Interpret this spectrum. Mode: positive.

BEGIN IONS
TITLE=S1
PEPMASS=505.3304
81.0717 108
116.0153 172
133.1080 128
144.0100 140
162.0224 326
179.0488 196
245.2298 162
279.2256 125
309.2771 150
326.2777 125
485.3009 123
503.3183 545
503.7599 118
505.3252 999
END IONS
No confident match or formula. Eluted at 6.5 min.

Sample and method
Species: Mus musculus
MS platform: maXis
Preparation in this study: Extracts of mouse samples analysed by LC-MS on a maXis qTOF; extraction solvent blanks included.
Genotype: wild type
Model: MUP-uPA
Study: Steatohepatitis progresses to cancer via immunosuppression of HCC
Keywords: HCC, NAFLD, NASH
